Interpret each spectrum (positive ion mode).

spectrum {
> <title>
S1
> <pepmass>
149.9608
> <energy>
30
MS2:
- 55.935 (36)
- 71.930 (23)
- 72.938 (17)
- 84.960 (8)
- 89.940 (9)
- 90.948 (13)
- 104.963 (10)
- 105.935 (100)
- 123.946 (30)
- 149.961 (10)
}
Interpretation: Likely inorganic or metal-containing ion. (p = 0.80). RT = 3.8 min

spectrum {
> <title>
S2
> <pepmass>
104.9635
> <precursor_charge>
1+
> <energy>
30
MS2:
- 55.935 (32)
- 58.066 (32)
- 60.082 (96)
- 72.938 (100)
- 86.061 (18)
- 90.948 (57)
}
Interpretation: Probably not a sample metabolite as such: iron adduct ion, FeCH5O2+. (p = 0.97). RT = 3.8 min

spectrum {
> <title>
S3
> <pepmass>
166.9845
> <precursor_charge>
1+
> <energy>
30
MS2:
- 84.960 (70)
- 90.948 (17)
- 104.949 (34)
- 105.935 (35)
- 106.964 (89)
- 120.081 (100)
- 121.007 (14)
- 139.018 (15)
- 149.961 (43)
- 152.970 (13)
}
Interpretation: Likely inorganic or metal-containing ion. (p = 0.80). RT = 3.9 min

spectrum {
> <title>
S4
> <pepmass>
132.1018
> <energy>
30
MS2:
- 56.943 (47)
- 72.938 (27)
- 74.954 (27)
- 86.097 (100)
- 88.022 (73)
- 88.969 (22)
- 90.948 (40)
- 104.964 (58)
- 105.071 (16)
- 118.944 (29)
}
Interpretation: Composition C6H14NO2+; not identified further. Some main peaks are unassigned, so the spectrum may be mixed. RT = 3.9 min

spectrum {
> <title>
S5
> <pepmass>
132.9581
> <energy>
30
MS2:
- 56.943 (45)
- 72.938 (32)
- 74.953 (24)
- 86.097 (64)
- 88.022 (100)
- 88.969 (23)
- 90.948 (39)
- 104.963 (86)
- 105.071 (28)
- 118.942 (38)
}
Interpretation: Likely inorganic or metal-containing ion. (p = 0.80) The spectrum may be mixed. RT = 3.9 min

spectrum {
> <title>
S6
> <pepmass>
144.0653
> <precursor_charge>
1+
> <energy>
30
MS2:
- 50.993 (5)
- 84.045 (100) (C4H6NO+)
- 98.061 (11) (C5H8NO+)
- 99.044 (8) (C5H7O2+)
- 116.972 (9)
- 144.066 (34) (C6H10NO3+ precursor)
}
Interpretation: Ion C6H10NO3+, likely [M+H]+ of C6H9NO3; structure open. (p = 0.85). RT = 3.9 min.
Chance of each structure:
10% Glutamic acid gamma methyl ester, COC(=O)CCC(N)C(=O)O as [M+H-H2O]+
10% Methyl L-pyroglutamate, COC(=O)C1CCC(O)=N1 as [M+H]+
80% something else

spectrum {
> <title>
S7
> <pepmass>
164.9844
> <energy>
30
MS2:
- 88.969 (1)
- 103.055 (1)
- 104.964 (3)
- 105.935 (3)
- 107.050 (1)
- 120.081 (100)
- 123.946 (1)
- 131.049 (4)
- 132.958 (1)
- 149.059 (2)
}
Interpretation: Likely inorganic or metal-containing ion. (p = 0.80). RT = 3.9 min

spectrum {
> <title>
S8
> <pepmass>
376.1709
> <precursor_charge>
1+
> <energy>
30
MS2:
- 86.097 (100) (C5H12N+)
- 134.045 (8) (C4H8NO4+)
- 148.060 (13)
- 183.114 (8) (C9H15N2O2+)
- 197.128 (10)
- 201.122 (17)
- 215.138 (14)
- 229.118 (9) (C10H17N2O4+)
- 245.076 (12)
- 263.089 (31) (C9H15N2O7+)
}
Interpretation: Tentatively Ile-Asp-Glu, CCC(C)C(N)C(=O)NC(CC(=O)O)C(=O)NC(CCC(=O)O)C(=O)O or a related isomer (C15H25N3O8, [M+H]+). (p = 0.52). RT = 3.9 min.
Chance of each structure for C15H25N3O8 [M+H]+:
38% Ile-Asp-Glu, CCC(C)C(N)C(=O)NC(CC(=O)O)C(=O)NC(CCC(=O)O)C(=O)O
5% Leu-Asp-Glu, CC(C)CC(N)C(=O)NC(CC(=O)O)C(=O)NC(CCC(=O)O)C(=O)O
57% something else

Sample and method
Organism: Homo sapiens
Mass spectrometer: Agilent 6545 QTOF
Extract: 80% methanol
Material: breast cancer cells
Genotype: KDM2B knockdown (shKDM2B)
Strain: MDA-MB-231
This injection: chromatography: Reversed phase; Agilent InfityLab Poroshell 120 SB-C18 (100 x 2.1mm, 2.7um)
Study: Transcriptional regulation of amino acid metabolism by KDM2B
